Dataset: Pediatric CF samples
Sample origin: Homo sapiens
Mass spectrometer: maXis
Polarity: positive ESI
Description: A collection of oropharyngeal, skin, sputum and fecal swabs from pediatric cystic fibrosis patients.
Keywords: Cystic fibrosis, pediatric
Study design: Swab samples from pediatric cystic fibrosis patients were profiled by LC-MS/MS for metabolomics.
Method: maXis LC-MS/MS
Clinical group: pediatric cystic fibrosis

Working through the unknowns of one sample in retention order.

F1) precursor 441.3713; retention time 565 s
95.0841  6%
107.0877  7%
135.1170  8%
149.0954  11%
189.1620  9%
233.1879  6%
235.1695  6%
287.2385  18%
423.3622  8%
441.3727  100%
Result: Composition C30H49O2+; not identified further. A better scan would help confirm this.

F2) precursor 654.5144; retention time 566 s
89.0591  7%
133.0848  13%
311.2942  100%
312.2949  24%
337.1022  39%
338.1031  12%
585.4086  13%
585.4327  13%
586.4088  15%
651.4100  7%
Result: Ion C34H72NO10+, likely [M+NH4]+ of C34H68O10; structure open.

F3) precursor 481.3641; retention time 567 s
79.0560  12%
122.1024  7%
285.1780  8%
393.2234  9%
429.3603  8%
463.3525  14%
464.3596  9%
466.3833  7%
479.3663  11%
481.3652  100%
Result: Tentative composition C30H50NaO3+. Another ion of the same compound would help confirm this.

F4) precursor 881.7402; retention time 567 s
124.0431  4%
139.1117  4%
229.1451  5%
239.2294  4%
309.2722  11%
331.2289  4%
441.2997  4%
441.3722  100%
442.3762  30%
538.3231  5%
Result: Tentative composition C60H97O4+. A better scan would help confirm this.
Annotated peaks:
- 441.3722 = C30H49O2+

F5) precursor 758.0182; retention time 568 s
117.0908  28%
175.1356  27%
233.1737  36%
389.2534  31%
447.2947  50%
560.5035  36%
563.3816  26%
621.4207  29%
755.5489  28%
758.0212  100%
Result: Small ions: 117.0908 C6H13O2+.

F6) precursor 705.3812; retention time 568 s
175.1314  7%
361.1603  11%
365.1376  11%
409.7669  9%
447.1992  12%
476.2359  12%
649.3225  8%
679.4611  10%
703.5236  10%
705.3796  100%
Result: Tentative composition C36H58NaO12+. A better scan would help confirm this.

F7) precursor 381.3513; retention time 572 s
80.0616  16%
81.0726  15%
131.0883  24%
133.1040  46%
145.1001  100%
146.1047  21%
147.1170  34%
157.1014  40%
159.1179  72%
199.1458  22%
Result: Small ions: 157.1014 C12H13+, 147.1170 C11H15+, 145.1001 C11H13+.

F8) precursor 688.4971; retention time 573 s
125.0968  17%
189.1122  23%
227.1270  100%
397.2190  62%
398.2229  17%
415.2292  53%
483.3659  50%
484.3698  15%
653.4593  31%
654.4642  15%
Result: Tentative composition C37H70NO10+.
Annotated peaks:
- 189.1122 = C9H17O4+
- 227.1270 = C12H19O4+
- 415.2292 = C21H35O8+
- 483.3659 = C28H51O6+
- 653.4593 = C37H65O9+ loss of H2O + NH3

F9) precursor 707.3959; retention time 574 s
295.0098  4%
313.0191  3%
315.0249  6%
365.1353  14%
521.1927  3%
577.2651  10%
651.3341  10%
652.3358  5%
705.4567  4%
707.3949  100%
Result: Tentative composition C36H60NaO12+.
Annotated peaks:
- 313.0191 = C12H9O10+
- 651.3341 = C32H52NaO12+ loss of C4H8
- 707.3949 = C36H60NaO12+ precursor

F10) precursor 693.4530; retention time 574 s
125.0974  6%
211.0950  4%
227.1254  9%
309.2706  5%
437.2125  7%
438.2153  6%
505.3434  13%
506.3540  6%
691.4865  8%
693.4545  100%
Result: Tentative composition C37H66NaO10+. Another ion of the same compound would help confirm this.

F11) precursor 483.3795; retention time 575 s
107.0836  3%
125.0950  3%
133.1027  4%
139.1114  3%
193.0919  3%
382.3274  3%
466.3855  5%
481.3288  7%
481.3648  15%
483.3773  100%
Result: Tentative composition C30H52NaO3+.

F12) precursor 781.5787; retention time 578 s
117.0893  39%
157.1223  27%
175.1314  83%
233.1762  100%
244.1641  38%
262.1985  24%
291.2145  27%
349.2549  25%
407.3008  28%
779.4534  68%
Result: Small ions: 157.1223 C9H17O2+.

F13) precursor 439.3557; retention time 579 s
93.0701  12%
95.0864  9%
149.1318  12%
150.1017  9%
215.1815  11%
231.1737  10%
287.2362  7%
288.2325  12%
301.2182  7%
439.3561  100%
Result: Composition C30H47O2+; not identified further.

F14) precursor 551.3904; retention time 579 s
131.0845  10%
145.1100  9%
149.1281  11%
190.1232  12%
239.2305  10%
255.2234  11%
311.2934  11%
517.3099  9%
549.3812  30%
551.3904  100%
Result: Tentative composition C30H56NaO7+. A better scan would help confirm this.

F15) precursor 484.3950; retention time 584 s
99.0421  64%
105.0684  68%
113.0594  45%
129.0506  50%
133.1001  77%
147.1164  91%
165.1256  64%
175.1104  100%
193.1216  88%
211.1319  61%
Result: Tentative composition C28H54NO5+. A better scan would help confirm this.

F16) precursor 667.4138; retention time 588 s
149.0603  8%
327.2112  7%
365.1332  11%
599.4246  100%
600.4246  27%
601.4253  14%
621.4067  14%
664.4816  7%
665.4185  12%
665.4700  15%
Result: Tentative composition C38H60NaO8+. A better scan would help confirm this.
Annotated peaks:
- 149.0603 = C9H9O2+
- 327.2112 = C25H27+

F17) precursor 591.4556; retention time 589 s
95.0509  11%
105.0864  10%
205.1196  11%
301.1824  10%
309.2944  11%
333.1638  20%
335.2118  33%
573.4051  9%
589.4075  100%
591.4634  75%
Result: No confident match or formula.

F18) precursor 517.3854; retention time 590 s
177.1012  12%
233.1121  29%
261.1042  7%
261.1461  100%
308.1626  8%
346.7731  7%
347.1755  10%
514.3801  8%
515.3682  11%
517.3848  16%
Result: Ion C30H54NaO5+, likely [M+Na]+ of C30H54O5; structure open. A better scan would help confirm this.
Annotated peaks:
- 261.1461 = C14H22NaO3+
- 517.3848 = C30H54NaO5+ precursor

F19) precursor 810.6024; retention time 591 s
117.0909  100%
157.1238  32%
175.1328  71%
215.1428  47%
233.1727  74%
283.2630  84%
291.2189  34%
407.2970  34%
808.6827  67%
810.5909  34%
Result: Small ions: 117.0909 C6H13O2+.

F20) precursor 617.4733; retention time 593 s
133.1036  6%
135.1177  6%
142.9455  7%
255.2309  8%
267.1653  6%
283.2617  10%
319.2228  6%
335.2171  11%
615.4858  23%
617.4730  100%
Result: Tentative composition C36H66NaO6+. A better scan would help confirm this.

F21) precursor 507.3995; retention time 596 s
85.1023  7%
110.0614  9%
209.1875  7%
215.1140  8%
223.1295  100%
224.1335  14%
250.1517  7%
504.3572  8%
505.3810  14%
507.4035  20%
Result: Ion C29H56NaO5+, likely [M+Na]+ of C29H56O5; structure open. A better scan would help confirm this.
Annotated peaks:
- 209.1875 = C12H26NaO+
- 223.1295 = C11H20NaO3+
- 507.4035 = C29H56NaO5+ precursor

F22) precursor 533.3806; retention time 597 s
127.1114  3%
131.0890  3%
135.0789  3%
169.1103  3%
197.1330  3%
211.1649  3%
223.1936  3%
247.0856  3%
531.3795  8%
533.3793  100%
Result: Tentative composition C30H54NaO6+. A better scan would help confirm this.

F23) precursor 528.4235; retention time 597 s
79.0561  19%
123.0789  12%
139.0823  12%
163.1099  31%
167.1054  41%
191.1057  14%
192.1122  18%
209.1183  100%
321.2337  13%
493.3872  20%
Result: Tentative composition C30H58NO6+. A better scan would help confirm this.
Annotated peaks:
- 167.1054 = C10H15O2+
- 191.1057 = C12H15O2+
- 209.1183 = C15H15N+•
- 493.3872 = C30H53O5+ loss of H2O + NH3

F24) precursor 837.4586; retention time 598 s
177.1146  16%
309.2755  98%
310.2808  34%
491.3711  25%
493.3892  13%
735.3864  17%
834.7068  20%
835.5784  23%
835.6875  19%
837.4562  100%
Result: Tentative composition C42H70NaO15+.
Annotated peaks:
- 309.2755 = C18H38NaO2+
- 493.3892 = C30H53O5+
- 837.4562 = C42H70NaO15+ precursor

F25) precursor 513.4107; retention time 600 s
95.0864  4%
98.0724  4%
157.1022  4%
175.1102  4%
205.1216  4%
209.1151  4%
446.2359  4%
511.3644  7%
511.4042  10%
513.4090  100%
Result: Not annotated.

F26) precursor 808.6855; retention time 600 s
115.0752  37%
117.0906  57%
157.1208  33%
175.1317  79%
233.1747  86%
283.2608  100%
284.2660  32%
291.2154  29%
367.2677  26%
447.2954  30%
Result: Tentative composition C45H94NO10+. A better scan would help confirm this.
Annotated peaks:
- 115.0752 = C6H11O2+
- 117.0906 = C6H13O2+
- 175.1317 = C9H19O3+
- 233.1747 = C12H25O4+
- 291.2154 = C15H31O5+
- 367.2677 = C18H39O7+

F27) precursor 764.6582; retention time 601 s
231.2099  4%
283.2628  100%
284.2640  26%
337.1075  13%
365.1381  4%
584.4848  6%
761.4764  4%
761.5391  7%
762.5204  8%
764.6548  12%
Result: Tentative composition C43H90NO9+. A better scan would help confirm this.
Chance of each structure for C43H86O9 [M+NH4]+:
- CCCCCCCCCCCCCCCC(=O)OCCOCCOCCOCCOCCOCCOCCOCCCCCCCCCCCCC: 0.34
- something else: 0.66
Annotated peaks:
- 231.2099 = C17H27+
- 283.2628 = C18H35O2+
- 764.6548 = C43H90NO9+ precursor

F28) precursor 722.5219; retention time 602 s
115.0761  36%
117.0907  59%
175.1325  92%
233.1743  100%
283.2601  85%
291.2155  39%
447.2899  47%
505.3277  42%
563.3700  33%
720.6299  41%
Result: Small ions: 117.0907 C6H13O2+.

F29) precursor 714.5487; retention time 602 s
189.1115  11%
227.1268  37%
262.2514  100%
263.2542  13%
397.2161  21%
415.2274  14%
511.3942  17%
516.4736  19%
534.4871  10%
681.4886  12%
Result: Tentatively the lipid HexCer 34:2;O3 (C40H75NO9, [M+H]+).
Annotated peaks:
- 189.1115 = C9H17O4+
- 227.1268 = C12H19O4+
- 262.2514 = C18H32N+
- 534.4871 = C34H64NO3+

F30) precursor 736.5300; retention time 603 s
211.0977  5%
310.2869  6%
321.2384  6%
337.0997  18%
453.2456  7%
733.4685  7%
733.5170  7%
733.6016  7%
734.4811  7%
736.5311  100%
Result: Composition C40H75NNaO9+; not identified further. Another ion of the same compound would help confirm this.
